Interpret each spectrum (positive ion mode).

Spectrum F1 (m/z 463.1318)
- LARGE: 223.065, 225.043, 281.050, 299.062
- MEDIUM: 149.045, 207.033, 224.065, 226.042, 227.039, 282.052, 283.048, 285.011, 300.063, 301.060, 355.068
- SMALL: 73.047, 167.055, 208.032, 209.028, 266.998, 267.996, 268.983, 286.008, 287.009, 297.085, 302.063, 356.069, 357.066
Annotation: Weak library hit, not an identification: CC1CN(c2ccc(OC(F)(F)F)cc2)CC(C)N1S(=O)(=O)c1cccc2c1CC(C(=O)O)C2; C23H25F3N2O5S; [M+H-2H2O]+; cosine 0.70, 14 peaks. RT = 482 s

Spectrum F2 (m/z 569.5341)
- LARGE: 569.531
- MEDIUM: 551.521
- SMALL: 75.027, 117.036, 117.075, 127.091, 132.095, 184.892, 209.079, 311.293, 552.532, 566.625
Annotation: Likely inorganic or metal-containing ion. RT = 520 s

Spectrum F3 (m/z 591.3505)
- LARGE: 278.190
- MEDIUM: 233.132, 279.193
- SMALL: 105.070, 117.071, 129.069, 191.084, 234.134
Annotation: Candidate ion formulas, none certain: C29H55N2O6S2+ 0.25. RT = 299 s

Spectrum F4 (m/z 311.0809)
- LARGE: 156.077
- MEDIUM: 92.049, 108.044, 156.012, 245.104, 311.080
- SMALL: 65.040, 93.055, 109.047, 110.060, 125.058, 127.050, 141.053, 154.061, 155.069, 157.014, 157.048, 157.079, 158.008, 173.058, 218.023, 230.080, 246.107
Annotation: [M+H]+ of C12H14N4O4S, probably Sulfadimethoxine, COc1cc(NS(=O)(=O)c2ccc(N)cc2)nc(OC)n1. Class: Benzene and substituted derivatives. RT = 266 s.
Fragment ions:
  92.049 C6H6N+ from *c1ccc(N)cc1
  108.044 C6H6NO+
  154.061 C6H8N3O2+ from *Nc1cc(OC)nc(OC)n1
  156.012 C6H6NO2S+ from *S(=O)(=O)c1ccc(N)cc1
  156.077 C6H10N3O2+ from *Nc1cc(OC)nc(OC)n1
  218.023 C6H8N3O4S+ from *S(=O)(=O)Nc1cc(OC)nc(OC)n1
  245.104 C12H13N4O2+ (loss of H2O2S)
  311.080 C12H15N4O4S+ (precursor)
Chance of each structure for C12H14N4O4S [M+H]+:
  Sulfadimethoxine, COc1cc(NS(=O)(=O)c2ccc(N)cc2)nc(OC)n1 (79%)
  sulphamoprine, COc1cc(OC)nc(NS(=O)(=O)c2ccc(N)cc2)n1 (9%)
  Sulfadoxine, COc1ncnc(NS(=O)(=O)c2ccc(N)cc2)c1OC (5%)
  other (7%)

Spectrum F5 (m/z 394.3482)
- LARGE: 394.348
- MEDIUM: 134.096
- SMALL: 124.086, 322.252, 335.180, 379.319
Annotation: [M+H]+ of C28H43N, probably DODPA, CC(C)(C)CC(C)(C)c1ccc(Nc2ccc(C(C)(C)CC(C)(C)C)cc2)cc1. A better scan would help confirm this. RT = 608 s.
Fragment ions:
  134.096 C9H12N+
  322.252 C23H32N+ from *C(C)(C)c1ccc(Nc2ccc(C(C)(C)CC(C)(C)C)cc2)cc1
  394.348 C28H44N+ (precursor)
Chance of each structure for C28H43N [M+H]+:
  DODPA, CC(C)(C)CC(C)(C)c1ccc(Nc2ccc(C(C)(C)CC(C)(C)C)cc2)cc1 (75%)
  other (25%)

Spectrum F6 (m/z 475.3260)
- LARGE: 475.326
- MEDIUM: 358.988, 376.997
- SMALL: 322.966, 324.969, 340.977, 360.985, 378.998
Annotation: Composition C24H44N4NaO4+; not identified further. Another ion of the same compound would help confirm this. RT = 230 s

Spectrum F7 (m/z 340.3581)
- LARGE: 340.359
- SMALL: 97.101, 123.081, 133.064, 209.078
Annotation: Tentative composition C22H46NO+. A better scan would help confirm this. RT = 602 s

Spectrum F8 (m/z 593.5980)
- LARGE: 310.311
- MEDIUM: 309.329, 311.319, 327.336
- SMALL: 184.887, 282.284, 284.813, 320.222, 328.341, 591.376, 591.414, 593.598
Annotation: Tentative composition C38H77N2O2+. The call may need more than this one scan. RT = 571 s.
Fragment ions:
  310.311 C20H40NO+
  327.336 C20H43N2O+
  593.598 C38H77N2O2+ (precursor)
Chance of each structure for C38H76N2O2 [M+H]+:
  CCCCCCCCCCCCCCCCCC(=O)NCCNC(=O)CCCCCCCCCCCCCCCCC (52%)
  N-(2-aminoethyl)-N-octadecanoyloctadecanamide, CCCCCCCCCCCCCCCCCC(=O)N(CCN)C(=O)CCCCCCCCCCCCCCCCC (3%)
  other (45%)

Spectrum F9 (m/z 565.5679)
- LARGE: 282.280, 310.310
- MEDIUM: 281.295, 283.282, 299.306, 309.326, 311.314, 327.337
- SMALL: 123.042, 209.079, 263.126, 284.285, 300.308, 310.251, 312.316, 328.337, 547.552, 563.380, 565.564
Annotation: [M+H]+ of C36H72N2O2; probably N-[2-(hexadecanoylamino)ethyl]octadecanamide, CCCCCCCCCCCCCCCCCC(=O)NCCNC(=O)CCCCCCCCCCCCCCC or a near isomer. Class: Fatty Acyls. RT = 618 s.
Fragment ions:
  281.295 C18H37N2+
  282.280 C18H36NO+
  299.306 C18H39N2O+
  309.326 C20H41N2+
  310.310 C20H40NO+
  327.337 C20H43N2O+
  565.564 C36H73N2O2+ (precursor)
Chance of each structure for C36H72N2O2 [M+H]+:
  N-[2-(hexadecanoylamino)ethyl]octadecanamide, CCCCCCCCCCCCCCCCCC(=O)NCCNC(=O)CCCCCCCCCCCCCCC (73%)
  other (27%)

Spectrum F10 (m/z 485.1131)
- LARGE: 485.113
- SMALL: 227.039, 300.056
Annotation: Likely siloxane background ion. A better scan would help confirm this. RT = 482 s

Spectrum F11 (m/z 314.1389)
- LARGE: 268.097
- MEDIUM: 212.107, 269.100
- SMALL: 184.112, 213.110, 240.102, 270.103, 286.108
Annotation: [M+H]+ of C18H19NO4, probably Coumarin 314, CCOC(=O)c1cc2cc3c4c(c2oc1=O)CCCN4CCC3. Class: Coumarins and derivatives. RT = 359 s.
Fragment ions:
  184.112 C13H14N+
  212.107 C14H14NO+
  268.097 C16H14NO3+ (loss of C2H6O)
  286.108 C16H16NO4+ (loss of C2H4)
Chance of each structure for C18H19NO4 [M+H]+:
  Coumarin 314, CCOC(=O)c1cc2cc3c4c(c2oc1=O)CCCN4CCC3 (89%)
  other (11%)

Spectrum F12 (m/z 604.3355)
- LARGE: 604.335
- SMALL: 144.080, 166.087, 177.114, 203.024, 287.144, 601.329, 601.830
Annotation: Tentative composition C27H50N5O8S+. A better scan would help confirm this. RT = 272 s

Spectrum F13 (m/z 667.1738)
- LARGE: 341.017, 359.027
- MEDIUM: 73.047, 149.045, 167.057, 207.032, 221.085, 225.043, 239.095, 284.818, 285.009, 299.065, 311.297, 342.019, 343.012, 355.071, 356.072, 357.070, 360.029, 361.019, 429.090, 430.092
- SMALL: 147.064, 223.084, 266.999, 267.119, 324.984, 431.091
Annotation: Likely siloxane background ion. RT = 582 s

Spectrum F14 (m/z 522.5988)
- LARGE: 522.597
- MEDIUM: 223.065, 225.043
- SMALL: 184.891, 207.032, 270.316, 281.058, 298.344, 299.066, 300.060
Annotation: Tentative composition C36H76N+. A better scan would help confirm this. RT = 566 s

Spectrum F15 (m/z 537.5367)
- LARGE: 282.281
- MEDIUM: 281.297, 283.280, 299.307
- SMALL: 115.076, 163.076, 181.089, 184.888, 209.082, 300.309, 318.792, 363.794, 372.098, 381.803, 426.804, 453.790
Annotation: Composition C34H69N2O2+; not identified further. RT = 592 s

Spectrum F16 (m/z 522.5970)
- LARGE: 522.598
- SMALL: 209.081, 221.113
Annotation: Composition C36H76N+; not identified further. A better scan would help confirm this. RT = 543 s

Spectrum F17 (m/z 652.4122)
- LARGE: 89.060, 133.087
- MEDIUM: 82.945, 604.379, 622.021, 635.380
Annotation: Tentative composition C28H62NO15+. RT = 240 s

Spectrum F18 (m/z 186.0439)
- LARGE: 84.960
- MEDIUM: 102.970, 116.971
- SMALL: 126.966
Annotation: Reads as calcium adduct ion (CaC6H12NO3+). A better scan would help confirm this. RT = 154 s

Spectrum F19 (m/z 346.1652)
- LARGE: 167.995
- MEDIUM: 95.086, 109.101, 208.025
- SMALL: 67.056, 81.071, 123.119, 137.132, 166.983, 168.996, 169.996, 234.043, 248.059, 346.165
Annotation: Tentative composition C19H24NO5+. The call may need more than this one scan. Some main peaks are unassigned, so the spectrum may be mixed. RT = 567 s

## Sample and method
Acquired on: maXis
Sample: method: C18 positive ESI maXis; material: standard mix; run type: standard
Study: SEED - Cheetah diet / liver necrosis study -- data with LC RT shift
